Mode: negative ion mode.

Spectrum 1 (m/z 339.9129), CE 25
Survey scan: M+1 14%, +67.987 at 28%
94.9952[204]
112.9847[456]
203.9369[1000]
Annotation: Reads as inorganic or metal-containing ion. This scan alone may not settle the call. Confidence 0.78. RT 18.5 min.

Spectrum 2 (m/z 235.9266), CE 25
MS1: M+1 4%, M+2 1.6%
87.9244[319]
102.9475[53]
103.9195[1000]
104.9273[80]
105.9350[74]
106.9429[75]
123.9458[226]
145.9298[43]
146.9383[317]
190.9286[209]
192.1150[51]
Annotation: Reads as inorganic or metal-containing ion. Confidence 0.80. RT 18.5 min.

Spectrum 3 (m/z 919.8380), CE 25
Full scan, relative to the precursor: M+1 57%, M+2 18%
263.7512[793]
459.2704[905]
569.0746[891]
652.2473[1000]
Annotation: Ion formula probably C58H111O7-. This scan alone may not settle the call. Much of the strong signal is not assigned to this ion. RT 18.4 min.

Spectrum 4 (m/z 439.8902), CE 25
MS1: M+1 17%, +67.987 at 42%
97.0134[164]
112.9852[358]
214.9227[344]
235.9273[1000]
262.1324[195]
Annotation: Reads as inorganic or metal-containing ion. Confidence 0.65. RT 18.6 min.

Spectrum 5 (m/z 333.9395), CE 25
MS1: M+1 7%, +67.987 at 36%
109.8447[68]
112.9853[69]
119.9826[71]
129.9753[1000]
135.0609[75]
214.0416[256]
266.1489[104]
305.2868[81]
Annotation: Reads as inorganic or metal-containing ion. Confidence 0.80. RT 18.5 min.

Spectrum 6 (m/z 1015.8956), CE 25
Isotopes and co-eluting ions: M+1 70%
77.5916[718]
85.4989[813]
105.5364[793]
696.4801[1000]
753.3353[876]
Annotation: Ion formula probably C64H119O8-. This scan alone may not settle the call. Much of the strong signal is not assigned to this ion. RT 18.5 min.

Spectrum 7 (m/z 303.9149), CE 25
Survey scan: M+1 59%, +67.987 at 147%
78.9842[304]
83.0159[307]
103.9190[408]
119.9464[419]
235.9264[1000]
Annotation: Reads as inorganic or metal-containing ion. Confidence 0.65. RT 18.6 min.

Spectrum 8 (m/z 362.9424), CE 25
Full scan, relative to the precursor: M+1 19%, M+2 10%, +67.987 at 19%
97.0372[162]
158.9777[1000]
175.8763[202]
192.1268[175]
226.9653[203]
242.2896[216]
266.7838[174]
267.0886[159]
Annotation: Reads as inorganic or metal-containing ion. This scan alone may not settle the call. Confidence 0.78. RT 18.5 min.

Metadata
Source: Homo sapiens
Mass spectrometer: ABI Sciex 6600 TripleTOF
Preparation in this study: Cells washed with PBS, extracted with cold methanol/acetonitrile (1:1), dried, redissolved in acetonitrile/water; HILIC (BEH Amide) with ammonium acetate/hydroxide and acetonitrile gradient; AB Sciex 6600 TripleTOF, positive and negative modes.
Material: Cultured cells
Genotype: circLARP2 knockout
Strain: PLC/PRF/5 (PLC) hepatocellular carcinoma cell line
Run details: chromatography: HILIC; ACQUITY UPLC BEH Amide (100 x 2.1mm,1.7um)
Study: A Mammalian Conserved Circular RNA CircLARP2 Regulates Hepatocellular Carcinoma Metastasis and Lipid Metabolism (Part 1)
